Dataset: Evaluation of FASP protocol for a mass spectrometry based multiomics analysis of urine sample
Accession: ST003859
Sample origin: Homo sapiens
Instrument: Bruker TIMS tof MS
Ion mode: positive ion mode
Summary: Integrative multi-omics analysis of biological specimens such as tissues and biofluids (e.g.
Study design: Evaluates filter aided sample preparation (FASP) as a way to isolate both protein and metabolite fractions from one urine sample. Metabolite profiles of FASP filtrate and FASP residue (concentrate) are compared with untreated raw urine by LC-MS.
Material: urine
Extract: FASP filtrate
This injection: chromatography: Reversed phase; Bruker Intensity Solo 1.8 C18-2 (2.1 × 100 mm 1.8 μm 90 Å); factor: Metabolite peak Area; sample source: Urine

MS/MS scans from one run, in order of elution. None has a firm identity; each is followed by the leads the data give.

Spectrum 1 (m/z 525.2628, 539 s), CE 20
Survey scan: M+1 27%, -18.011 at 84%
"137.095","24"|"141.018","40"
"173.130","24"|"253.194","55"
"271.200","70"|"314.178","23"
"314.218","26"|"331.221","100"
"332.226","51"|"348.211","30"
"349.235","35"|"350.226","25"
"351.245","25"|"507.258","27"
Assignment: Ion formula probably C27H41O10+. A better scan would help confirm this. Estimated probability 0.80.
Peaks: 137.095 = C9H13O+; 141.018 = C6H5O4+; 173.130 = C13H17+; 253.194 = C19H25+; 331.221 = C21H31O3+; 349.235 = C21H33O4+; 507.258 = C27H39O9+ loss of H2O

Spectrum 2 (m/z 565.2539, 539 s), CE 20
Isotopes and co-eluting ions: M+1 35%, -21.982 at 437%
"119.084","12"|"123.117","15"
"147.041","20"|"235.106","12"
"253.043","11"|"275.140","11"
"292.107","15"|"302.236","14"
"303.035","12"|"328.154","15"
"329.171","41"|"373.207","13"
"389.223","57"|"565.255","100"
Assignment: Ion formula probably C27H42NaO11+. A better scan would help confirm this. Estimated probability 0.82.
Peaks: 123.117 = C9H15+; 147.041 = C7H8NaO2+; 235.106 = C15H16NaO+; 303.035 = C11H11O10+; 565.255 = C27H42NaO11+ (precursor)

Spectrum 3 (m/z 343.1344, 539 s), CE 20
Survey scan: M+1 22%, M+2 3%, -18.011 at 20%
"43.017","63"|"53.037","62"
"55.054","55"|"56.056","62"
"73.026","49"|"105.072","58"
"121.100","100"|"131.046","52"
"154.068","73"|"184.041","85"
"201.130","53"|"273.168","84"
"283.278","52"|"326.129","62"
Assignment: Ion formula probably C16H23O8+. A better scan would help confirm this. Some main peaks are unassigned, so the spectrum may be mixed.

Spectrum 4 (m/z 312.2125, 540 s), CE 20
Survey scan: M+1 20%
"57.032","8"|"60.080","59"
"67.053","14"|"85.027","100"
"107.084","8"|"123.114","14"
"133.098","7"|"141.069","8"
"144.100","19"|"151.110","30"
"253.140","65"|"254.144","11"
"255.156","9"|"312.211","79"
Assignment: A weak lead: CAR 10:2, C17H29NO4, [M+H]+. Estimated probability 0.58.
Peaks: 57.032 = C3H5O+; 60.080 = C3H10N+; 67.053 = C5H7+; 85.027 = C4H5O2+; 107.084 = C8H11+; 141.069 = C11H9+; 144.100 = C7H14NO2+; 151.110 = C10H15O+; 253.140 = C14H21O4+ loss of C3H9N; 255.156 = C14H23O4+ loss of C3H7N

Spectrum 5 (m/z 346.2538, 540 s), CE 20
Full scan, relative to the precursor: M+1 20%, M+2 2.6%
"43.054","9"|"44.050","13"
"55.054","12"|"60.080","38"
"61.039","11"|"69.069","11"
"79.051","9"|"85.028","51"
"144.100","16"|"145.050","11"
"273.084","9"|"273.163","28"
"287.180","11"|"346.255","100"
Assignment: Ion formula probably C18H36NO5+. A better scan would help confirm this. Estimated probability 0.75.
Peaks: 43.054 = C3H7+; 44.050 = C2H6N+; 55.054 = C4H7+; 60.080 = C3H10N+; 69.069 = C5H9+; 85.028 = C4H5O2+; 144.100 = C7H14NO2+; 145.050 = C6H9O4+; 346.255 = C18H36NO5+ (precursor)

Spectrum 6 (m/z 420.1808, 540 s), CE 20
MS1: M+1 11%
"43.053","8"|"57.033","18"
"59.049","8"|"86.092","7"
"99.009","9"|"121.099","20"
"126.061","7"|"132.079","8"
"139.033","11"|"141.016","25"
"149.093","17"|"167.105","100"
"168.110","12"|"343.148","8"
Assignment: Ion formula probably C18H30NO10+. A better scan would help confirm this. Estimated probability 0.78.
Peaks: 43.053 = C3H7+; 57.033 = C3H5O+; 59.049 = C3H7O+; 99.009 = C4H3O3+; 121.099 = C9H13+; 141.016 = C6H5O4+; 167.105 = C10H15O2+

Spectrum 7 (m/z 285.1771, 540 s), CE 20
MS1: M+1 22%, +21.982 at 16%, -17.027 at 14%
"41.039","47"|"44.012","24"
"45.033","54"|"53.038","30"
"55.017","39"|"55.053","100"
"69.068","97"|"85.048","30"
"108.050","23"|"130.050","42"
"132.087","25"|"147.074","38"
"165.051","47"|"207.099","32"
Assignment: Low-mass fragments fit 147.074 C5H11N2O3+, 69.068 C5H9+, 55.053 C4H7+, 55.017 C3H3O+, 45.033 C2H5O+, 41.039 C3H5+. Ranked ion formulas (unconfirmed): C14H25N2O4+, score 0.10. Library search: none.

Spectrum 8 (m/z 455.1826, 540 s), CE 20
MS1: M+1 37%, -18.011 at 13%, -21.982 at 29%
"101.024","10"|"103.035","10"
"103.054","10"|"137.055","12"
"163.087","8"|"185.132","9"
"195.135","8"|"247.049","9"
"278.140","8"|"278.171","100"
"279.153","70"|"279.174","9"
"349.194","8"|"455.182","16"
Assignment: Mass differences fit C6H8O6 to 279.153. No formula scored well. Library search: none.

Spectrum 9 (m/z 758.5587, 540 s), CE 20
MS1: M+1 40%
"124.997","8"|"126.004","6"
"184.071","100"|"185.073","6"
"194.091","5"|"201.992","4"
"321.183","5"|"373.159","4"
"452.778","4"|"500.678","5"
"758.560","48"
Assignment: A weak lead: PC 34:2, C42H80NO8P, [M+H]+. Estimated probability 0.50.
Peaks: 124.997 = C2H6O4P+; 184.071 = C5H15NO4P+; 194.091 = C7H17NO3P+; 758.560 = C42H81NO8P+ (precursor)

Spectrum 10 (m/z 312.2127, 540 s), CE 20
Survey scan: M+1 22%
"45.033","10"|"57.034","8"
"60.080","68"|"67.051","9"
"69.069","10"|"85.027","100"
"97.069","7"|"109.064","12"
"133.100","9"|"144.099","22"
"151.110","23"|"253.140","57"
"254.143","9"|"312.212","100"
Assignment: A weak lead: CAR 10:2, C17H29NO4, [M+H]+. Estimated probability 0.58.
Peaks: 45.033 = C2H5O+; 57.034 = C3H5O+; 60.080 = C3H10N+; 69.069 = C5H9+; 85.027 = C4H5O2+; 109.064 = C7H9O+; 133.100 = C10H13+; 151.110 = C10H15O+; 253.140 = C14H21O4+ loss of C3H9N; 312.212 = C17H30NO4+ (precursor)

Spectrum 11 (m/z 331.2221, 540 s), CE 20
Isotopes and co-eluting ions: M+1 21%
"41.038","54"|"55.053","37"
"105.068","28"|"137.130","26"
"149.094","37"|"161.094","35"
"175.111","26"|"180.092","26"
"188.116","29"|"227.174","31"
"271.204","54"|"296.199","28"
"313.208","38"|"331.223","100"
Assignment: Likely formula C21H30O3 ([M+H]+, ion C21H31O3+). A better scan would help confirm this. Estimated probability 0.89.
Possible structures (probability): Dehydroepiandrosterone acetate, CC(=O)OC1CCC2(C)C(=CCC3C4CCC(=O)C4(C)CCC32)C1 as [M+H]+ 0.35; 16,17-Epoxypregnenolone, CC(=O)C12OC1CC1C3CC=C4CC(O)CCC4(C)C3CCC12C as [M+H]+ 0.13; CC(=O)C1(O)CCC2C3CCC4CC(O)CCC4(C)C3C(=O)CC21C as [M+H-H2O]+ 0.06; CC12CCC(O)CC1=CCC1C2CCC2(C)C1CCC21OCC1=O as [M+H]+ 0.05; CC(=O)C1CC=C2C1(C)CCC1C23CCC2CC(O)CCC21CO3 as [M+H]+ 0.04; not listed 0.37
Peaks: 41.038 = C3H5+; 55.053 = C4H7+; 105.068 = C8H9+; 137.130 = C10H17+; 149.094 = C10H13O+; 161.094 = C11H13O+; 175.111 = C12H15O+; 271.204 = C19H27O+ loss of C2H4O2; 331.223 = C21H31O3+ (precursor)

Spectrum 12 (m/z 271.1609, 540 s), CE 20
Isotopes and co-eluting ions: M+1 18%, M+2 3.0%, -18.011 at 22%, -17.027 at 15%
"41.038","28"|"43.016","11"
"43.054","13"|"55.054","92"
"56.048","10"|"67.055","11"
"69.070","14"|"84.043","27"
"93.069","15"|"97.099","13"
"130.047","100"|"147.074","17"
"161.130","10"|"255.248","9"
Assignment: A weak lead: FA 8:1 amide of glutamine, C13H22N2O4, [M+H]+. Estimated probability 0.52.
Peaks: 41.038 = C3H5+; 43.016 = C2H3O+; 43.054 = C3H7+; 55.054 = C4H7+; 56.048 = C3H6N+; 67.055 = C5H7+; 69.070 = C5H9+; 84.043 = C4H6NO+; 93.069 = C7H9+; 97.099 = C7H13+; 130.047 = C5H8NO3+; 147.074 = C5H11N2O3+; 161.130 = C12H17+

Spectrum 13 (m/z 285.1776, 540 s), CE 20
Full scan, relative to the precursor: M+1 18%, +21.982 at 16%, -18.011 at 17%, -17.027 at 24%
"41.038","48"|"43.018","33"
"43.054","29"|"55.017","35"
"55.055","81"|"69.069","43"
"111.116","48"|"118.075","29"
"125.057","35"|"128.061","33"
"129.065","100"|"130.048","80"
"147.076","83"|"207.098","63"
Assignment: Low-mass fragments fit 111.116 C8H15+, 69.069 C5H9+, 55.055 C4H7+, 55.017 C3H3O+, 43.054 C3H7+, 43.018 C2H3O+, 41.038 C3H5+. Ranked ion formulas (unconfirmed): C14H25N2O4+, score 0.26. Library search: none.

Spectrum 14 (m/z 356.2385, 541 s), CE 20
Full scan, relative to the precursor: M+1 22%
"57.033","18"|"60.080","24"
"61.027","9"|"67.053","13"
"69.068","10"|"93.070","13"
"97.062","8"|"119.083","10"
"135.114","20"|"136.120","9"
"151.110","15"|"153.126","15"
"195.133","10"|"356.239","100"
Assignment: Likely formula C19H33NO5 ([M+H]+, ion C19H34NO5+). A better scan would help confirm this. Estimated probability 0.80.
Peaks: 57.033 = C3H5O+; 60.080 = C3H10N+; 61.027 = C2H5O2+; 67.053 = C5H7+; 69.068 = C5H9+; 93.070 = C7H9+; 119.083 = C9H11+; 151.110 = C10H15O+; 153.126 = C10H17O+; 356.239 = C19H34NO5+ (precursor)

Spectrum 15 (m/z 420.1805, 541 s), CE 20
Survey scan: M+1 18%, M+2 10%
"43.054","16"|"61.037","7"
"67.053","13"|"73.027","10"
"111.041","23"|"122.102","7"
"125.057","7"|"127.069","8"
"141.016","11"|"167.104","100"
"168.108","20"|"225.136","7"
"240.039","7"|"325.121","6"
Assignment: Ion formula probably C18H30NO10+. A better scan would help confirm this. Estimated probability 0.78.
Peaks: 43.054 = C3H7+; 67.053 = C5H7+; 73.027 = C3H5O2+; 125.057 = C7H9O2+; 141.016 = C6H5O4+; 167.104 = C10H15O2+

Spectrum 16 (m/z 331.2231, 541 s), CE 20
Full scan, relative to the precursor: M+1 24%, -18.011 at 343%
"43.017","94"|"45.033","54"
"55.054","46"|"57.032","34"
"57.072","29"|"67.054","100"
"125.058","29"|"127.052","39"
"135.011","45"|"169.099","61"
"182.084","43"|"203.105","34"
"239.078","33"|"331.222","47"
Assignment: Likely formula C21H30O3 ([M+H]+, ion C21H31O3+). A better scan would help confirm this. Estimated probability 0.89.
Possible structures (probability): Dehydroepiandrosterone acetate, CC(=O)OC1CCC2(C)C(=CCC3C4CCC(=O)C4(C)CCC32)C1 as [M+H]+ 0.35; 16,17-Epoxypregnenolone, CC(=O)C12OC1CC1C3CC=C4CC(O)CCC4(C)C3CCC12C as [M+H]+ 0.13; CC(=O)C1(O)CCC2C3CCC4CC(O)CCC4(C)C3C(=O)CC21C as [M+H-H2O]+ 0.06; CC12CCC(O)CC1=CCC1C2CCC2(C)C1CCC21OCC1=O as [M+H]+ 0.05; CC(=O)C1CC=C2C1(C)CCC1C23CCC2CC(O)CCC21CO3 as [M+H]+ 0.04; not listed 0.37
Peaks: 43.017 = C2H3O+; 45.033 = C2H5O+; 55.054 = C4H7+; 57.032 = C3H5O+; 67.054 = C5H7+; 125.058 = C7H9O2+; 127.052 = C10H7+; 169.099 = C13H13+; 203.105 = C13H15O2+; 331.222 = C21H31O3+ (precursor)

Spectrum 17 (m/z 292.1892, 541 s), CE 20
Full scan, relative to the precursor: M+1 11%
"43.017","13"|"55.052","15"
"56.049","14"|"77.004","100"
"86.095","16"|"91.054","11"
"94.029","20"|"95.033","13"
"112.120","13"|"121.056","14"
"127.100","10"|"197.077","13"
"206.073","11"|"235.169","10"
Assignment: Low-mass fragments fit 86.095 C5H12N+, 56.049 C3H6N+, 55.052 C4H7+, 43.017 C2H3O+. Commonly read as 86.095 (leucine or isoleucine immonium), though other structures fit. No formula scored well. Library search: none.

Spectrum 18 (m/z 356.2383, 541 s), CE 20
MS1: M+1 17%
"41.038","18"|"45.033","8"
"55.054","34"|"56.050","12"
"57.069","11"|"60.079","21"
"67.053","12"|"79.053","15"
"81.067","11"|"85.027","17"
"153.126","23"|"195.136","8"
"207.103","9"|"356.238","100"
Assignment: Likely formula C19H33NO5 ([M+H]+, ion C19H34NO5+). A better scan would help confirm this. Estimated probability 0.79.
Peaks: 41.038 = C3H5+; 45.033 = C2H5O+; 55.054 = C4H7+; 56.050 = C3H6N+; 57.069 = C4H9+; 60.079 = C3H10N+; 67.053 = C5H7+; 79.053 = C6H7+; 85.027 = C4H5O2+; 153.126 = C10H17O+; 195.136 = C12H19O2+; 356.238 = C19H34NO5+ (precursor)

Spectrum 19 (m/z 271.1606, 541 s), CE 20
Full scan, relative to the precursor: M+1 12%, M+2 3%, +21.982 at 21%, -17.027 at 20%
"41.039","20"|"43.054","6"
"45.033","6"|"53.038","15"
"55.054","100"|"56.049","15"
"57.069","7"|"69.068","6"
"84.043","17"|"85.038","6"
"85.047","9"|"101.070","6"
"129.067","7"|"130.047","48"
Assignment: Ion formula probably C13H23N2O4+. A better scan would help confirm this. Estimated probability 0.76.
Peaks: 41.039 = C3H5+; 43.054 = C3H7+; 45.033 = C2H5O+; 53.038 = C4H5+; 55.054 = C4H7+; 56.049 = C3H6N+; 57.069 = C4H9+; 69.068 = C5H9+; 84.043 = C4H6NO+; 85.038 = C3H5N2O+; 101.070 = C4H9N2O+; 129.067 = C5H9N2O2+; 130.047 = C5H8NO3+

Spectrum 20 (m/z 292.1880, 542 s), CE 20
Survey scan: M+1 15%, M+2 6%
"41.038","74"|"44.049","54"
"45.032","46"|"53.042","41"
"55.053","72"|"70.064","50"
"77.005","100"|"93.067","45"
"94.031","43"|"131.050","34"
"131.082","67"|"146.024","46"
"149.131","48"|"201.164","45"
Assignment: Low-mass fragments fit 70.064 C4H8N+, 55.053 C4H7+, 45.032 C2H5O+, 44.049 C2H6N+, 41.038 C3H5+. Commonly read as 70.064 (proline immonium), though other structures fit. No formula scored well. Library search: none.

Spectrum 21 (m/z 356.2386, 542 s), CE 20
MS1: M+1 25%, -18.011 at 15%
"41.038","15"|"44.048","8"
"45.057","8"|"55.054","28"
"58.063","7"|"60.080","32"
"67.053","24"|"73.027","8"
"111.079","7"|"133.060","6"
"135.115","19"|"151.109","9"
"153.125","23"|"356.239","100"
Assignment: Likely formula C19H33NO5 ([M+H]+, ion C19H34NO5+). A better scan would help confirm this. Estimated probability 0.80.
Peaks: 41.038 = C3H5+; 44.048 = C2H6N+; 55.054 = C4H7+; 58.063 = C3H8N+; 60.080 = C3H10N+; 67.053 = C5H7+; 73.027 = C3H5O2+; 111.079 = C7H11O+; 135.115 = C10H15+; 153.125 = C10H17O+; 356.239 = C19H34NO5+ (precursor)

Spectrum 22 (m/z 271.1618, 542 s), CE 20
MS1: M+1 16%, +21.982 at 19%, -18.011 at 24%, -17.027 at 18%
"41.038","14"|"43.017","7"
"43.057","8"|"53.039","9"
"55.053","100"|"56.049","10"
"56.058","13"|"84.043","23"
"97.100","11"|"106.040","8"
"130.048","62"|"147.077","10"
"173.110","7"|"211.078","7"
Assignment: A weak lead: FA 8:1 amide of glutamine, C13H22N2O4, [M+H]+. Estimated probability 0.51.
Peaks: 41.038 = C3H5+; 43.017 = C2H3O+; 53.039 = C4H5+; 55.053 = C4H7+; 56.049 = C3H6N+; 84.043 = C4H6NO+; 97.100 = C7H13+; 130.048 = C5H8NO3+; 147.077 = C5H11N2O3+

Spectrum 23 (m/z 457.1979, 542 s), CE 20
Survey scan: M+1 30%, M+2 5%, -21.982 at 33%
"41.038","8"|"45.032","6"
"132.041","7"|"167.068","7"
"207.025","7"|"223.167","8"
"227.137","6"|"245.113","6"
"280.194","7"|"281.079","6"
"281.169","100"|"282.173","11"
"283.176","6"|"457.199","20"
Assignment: Mass differences fit C6H8O6 to 281.169. Low-mass fragments fit 45.032 C2H5O+, 41.038 C3H5+. No formula scored well. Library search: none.

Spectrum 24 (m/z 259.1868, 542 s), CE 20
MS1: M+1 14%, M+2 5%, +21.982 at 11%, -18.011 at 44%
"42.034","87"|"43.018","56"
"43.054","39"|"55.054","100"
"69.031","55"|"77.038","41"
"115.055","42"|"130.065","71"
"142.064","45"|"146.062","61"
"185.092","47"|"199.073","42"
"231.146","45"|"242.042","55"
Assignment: Ion formula probably C14H27O4+. This ion alone may not settle the call. Some main peaks are unassigned, so the spectrum may be mixed.

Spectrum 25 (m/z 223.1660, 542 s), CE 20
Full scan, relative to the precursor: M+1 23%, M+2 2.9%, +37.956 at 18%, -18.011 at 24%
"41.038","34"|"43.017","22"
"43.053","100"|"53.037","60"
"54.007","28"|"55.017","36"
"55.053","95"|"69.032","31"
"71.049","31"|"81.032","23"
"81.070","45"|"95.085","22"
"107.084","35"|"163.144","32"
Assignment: Likely formula C14H22O2 ([M+H]+, ion C14H23O2+). A better scan would help confirm this. Estimated probability 0.83.
Peaks: 41.038 = C3H5+; 43.017 = C2H3O+; 43.053 = C3H7+; 53.037 = C4H5+; 55.017 = C3H3O+; 55.053 = C4H7+; 69.032 = C4H5O+; 71.049 = C4H7O+; 81.032 = C5H5O+; 81.070 = C6H9+; 95.085 = C7H11+; 107.084 = C8H11+

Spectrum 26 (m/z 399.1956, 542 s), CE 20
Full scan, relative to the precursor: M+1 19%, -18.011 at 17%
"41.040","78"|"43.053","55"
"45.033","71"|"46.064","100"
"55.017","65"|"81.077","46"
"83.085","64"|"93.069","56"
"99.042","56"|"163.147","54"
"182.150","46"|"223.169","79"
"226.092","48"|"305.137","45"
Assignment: Low-mass fragments fit 83.085 C6H11+, 55.017 C3H3O+, 46.064 C2H8N+, 45.033 C2H5O+, 43.053 C3H7+, 41.040 C3H5+. No formula scored well. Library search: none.

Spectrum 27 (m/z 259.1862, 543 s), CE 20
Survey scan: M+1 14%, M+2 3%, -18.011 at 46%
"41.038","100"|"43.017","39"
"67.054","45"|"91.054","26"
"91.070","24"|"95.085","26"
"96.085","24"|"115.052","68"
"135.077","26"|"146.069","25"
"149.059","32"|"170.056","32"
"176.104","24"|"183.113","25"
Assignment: Low-mass fragments fit 43.017 C2H3O+, 41.038 C3H5+. No formula scored well. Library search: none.

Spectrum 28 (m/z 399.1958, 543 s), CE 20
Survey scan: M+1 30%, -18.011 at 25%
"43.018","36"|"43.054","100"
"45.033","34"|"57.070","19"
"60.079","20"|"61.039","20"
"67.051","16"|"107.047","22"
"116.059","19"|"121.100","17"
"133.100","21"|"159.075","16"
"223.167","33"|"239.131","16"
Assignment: Mass differences fit C6H8O6 to 223.167. Low-mass fragments fit 60.079 C3H10N+, 57.070 C4H9+, 45.033 C2H5O+, 43.054 C3H7+, 43.018 C2H3O+. No formula scored well. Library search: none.

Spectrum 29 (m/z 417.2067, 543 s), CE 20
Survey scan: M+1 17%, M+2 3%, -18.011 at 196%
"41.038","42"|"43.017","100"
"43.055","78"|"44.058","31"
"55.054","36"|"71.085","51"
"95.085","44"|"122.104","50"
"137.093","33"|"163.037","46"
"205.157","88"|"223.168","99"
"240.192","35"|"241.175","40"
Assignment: Ion formula probably C20H33O9+. A better scan would help confirm this. Estimated probability 0.86.
Peaks: 41.038 = C3H5+; 43.017 = C2H3O+; 43.055 = C3H7+; 55.054 = C4H7+; 71.085 = C5H11+; 95.085 = C7H11+; 163.037 = C9H7O3+; 205.157 = C14H21O+; 223.168 = C14H23O2+
